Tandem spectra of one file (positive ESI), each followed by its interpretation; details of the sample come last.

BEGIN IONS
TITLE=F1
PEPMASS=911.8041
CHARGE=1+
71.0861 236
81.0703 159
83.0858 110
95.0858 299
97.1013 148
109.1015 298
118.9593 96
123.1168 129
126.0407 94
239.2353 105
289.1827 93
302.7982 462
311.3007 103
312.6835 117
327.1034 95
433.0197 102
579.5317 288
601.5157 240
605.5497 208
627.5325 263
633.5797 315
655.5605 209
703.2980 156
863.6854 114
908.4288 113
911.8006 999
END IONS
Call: The ion is C57H108NaO6+. This ion alone may not settle the call. Observed at 1296 s. CE 30.

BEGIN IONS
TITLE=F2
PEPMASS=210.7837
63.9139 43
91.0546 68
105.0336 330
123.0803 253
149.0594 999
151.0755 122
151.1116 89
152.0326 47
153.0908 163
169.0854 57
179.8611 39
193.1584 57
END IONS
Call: Formula: undetermined. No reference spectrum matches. The spectrum may be mixed. Observed at 1299 s. CE 30.

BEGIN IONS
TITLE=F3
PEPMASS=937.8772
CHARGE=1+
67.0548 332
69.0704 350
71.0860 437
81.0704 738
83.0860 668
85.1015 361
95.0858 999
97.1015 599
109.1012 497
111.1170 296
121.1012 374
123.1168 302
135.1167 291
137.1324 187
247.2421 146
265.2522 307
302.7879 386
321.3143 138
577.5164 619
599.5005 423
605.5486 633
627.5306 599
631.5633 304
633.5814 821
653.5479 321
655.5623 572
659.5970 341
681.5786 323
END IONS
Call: Formula: undetermined. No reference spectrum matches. The spectrum may be mixed. Observed at 1295 s. CE 30.

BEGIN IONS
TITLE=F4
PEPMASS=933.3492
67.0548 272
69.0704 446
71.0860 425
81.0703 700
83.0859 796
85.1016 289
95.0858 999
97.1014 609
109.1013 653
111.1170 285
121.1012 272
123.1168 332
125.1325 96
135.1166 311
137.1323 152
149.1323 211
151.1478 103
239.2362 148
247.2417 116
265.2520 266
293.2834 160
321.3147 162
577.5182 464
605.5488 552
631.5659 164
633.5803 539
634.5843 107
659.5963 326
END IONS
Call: Formula: undetermined. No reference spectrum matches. The spectrum may be mixed. Observed at 1295 s. CE 30.

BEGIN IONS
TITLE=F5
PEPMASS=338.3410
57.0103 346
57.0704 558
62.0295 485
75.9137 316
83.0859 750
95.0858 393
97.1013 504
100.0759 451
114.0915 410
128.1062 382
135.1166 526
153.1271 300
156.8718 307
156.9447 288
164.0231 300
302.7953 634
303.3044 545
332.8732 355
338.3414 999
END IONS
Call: Likely the lipid FA 22:1 amide (C22H43NO, [M+H]+). Observed at 1294 s. CE 30.
Peaks: 338.3414 C22H44NO+ precursor; 303.3044 C22H39+ (H2O + NH3 lost); 153.1271 C10H17O+ (C12H27N lost); 135.1166 C10H15+; 114.0915 C6H12NO+; 100.0759 C5H10NO+; 97.1013 C7H13+; 95.0858 C7H11+; 83.0859 C6H11+; 57.0704 C4H9+

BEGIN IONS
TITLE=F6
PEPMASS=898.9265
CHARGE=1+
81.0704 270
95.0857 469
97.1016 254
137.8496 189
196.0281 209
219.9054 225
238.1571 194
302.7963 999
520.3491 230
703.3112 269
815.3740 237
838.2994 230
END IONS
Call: Formula: undetermined. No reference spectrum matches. Observed at 1296 s. CE 30.

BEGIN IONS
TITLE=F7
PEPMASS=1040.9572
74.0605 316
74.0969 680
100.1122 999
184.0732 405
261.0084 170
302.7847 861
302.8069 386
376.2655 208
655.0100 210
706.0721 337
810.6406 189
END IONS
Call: Formula: undetermined. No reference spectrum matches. Observed at 1294 s. CE 30.

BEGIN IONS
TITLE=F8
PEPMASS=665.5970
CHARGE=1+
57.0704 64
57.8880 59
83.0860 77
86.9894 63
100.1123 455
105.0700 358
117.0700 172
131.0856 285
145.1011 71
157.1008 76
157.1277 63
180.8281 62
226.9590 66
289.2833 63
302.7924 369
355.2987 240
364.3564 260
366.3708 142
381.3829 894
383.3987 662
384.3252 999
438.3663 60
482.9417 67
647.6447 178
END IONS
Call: Formula: undetermined. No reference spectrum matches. Observed at 1298 s. CE 30.

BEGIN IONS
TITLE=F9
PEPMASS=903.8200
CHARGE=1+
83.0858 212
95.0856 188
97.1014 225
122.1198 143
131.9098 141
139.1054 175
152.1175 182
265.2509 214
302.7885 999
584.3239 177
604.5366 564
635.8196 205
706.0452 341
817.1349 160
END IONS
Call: Formula: undetermined. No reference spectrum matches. Observed at 1294 s. CE 30.

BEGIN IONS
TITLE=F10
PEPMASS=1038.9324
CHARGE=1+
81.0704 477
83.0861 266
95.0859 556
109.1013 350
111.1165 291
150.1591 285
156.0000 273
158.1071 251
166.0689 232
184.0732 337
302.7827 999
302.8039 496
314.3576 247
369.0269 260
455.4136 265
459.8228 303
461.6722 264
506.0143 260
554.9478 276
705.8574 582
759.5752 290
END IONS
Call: Formula: undetermined. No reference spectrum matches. Observed at 1299 s. CE 30.

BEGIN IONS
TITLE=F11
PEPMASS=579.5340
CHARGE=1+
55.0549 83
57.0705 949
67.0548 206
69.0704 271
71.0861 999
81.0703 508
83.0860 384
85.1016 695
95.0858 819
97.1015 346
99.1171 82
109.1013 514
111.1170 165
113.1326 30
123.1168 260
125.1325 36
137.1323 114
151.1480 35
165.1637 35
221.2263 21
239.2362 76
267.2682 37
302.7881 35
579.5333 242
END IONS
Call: Ion C37H71O4+, likely [M+H-H2O]+ of C37H72O5; structure open. Likely class: Glycerolipids. Observed at 1298 s. CE 30.
Peaks: 579.5333 C37H71O4+ precursor; 137.1323 C10H17+; 123.1168 C9H15+; 111.1170 C8H15+; 109.1013 C8H13+; 99.1171 C7H15+; 97.1015 C7H13+; 95.0858 C7H11+; 85.1016 C6H13+; 83.0860 C6H11+; 81.0703 C6H9+; 71.0861 C5H11+; 69.0704 C5H9+; 67.0548 C5H7+; 57.0705 C4H9+; 55.0549 C4H7+

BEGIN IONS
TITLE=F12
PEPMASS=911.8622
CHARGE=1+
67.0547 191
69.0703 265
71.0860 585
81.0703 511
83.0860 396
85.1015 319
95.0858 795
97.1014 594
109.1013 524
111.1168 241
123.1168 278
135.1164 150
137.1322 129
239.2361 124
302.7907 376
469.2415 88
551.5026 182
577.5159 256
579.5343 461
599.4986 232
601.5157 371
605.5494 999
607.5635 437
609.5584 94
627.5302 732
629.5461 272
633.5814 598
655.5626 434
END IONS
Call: Formula: undetermined. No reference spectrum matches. The spectrum may be mixed. Observed at 1298 s. CE 30.

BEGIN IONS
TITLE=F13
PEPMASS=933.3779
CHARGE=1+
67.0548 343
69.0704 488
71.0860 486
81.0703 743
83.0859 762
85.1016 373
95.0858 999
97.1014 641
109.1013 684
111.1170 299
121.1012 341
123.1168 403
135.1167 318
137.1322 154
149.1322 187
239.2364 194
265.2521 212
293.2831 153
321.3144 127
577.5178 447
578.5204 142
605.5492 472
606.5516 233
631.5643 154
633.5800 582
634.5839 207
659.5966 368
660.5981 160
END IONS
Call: Formula: undetermined. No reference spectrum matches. The spectrum may be mixed. Observed at 1294 s. CE 30.

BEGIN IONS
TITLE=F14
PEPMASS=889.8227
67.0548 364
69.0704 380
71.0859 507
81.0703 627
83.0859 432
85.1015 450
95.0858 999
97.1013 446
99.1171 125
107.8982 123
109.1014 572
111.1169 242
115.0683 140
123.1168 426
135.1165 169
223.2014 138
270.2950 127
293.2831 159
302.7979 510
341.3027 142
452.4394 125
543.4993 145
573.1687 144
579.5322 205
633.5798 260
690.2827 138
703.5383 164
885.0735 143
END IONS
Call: Formula: undetermined. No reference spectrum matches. Observed at 1297 s. CE 30.

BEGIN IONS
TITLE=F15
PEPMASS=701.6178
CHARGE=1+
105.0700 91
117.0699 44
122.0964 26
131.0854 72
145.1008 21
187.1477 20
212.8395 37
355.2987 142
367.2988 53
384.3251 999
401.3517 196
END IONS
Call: Tentative composition C44H81N2O4+. Likely class: Fatty Acyls. Observed at 1295 s. CE 30.
Peaks: 131.0854 C10H11+; 117.0699 C9H9+; 105.0700 C8H9+
Possible structures for C44H80N2O4 [M+H]+ (probability): CCCCCCC(O)CCCCCCCCCCC(=O)NCc1cccc(CNC(=O)CCCCCCCCCCC(O)CCCCCC)c1: 0.51; something else: 0.49

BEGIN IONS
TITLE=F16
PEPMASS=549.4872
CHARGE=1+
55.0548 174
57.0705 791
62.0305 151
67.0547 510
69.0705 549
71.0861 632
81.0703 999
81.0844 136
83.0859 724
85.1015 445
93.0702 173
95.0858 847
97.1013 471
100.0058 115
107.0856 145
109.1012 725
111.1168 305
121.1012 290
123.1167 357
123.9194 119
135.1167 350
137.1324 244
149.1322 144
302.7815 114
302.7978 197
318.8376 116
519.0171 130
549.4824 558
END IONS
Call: Formula: undetermined. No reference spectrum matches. Observed at 1294 s. CE 30.

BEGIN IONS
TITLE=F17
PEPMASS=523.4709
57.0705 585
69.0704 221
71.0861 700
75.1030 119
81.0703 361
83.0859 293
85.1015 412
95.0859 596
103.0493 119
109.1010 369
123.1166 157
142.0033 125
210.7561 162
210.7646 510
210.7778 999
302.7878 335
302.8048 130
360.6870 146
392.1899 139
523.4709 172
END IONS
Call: Formula: undetermined. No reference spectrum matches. Observed at 1299 s. CE 30.

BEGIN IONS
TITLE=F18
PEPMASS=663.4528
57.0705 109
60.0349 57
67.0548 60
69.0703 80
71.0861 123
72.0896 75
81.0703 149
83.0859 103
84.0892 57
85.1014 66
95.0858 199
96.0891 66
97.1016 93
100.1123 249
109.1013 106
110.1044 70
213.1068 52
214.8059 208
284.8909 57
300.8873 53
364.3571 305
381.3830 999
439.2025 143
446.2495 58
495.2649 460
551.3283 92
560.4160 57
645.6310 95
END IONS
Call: Tentative composition C42H64O4P+. This scan alone may not settle the call. Observed at 1296 s. CE 30.

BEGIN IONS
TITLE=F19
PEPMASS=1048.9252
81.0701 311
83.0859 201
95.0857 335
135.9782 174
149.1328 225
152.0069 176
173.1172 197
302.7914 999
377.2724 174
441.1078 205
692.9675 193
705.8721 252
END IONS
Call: Tentative composition C68H122NO6+. Observed at 1299 s. CE 30.

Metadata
Instrument: Thermo Q Exactive HF-X Orbitrap
Run details: method: data-dependent MS2, positive mode; run type: pooled QC; chromatography: Reversed phase; Thermo Accucore C30 (150 x 2.1mm,2.6um); material: Hep3B Cells
Study: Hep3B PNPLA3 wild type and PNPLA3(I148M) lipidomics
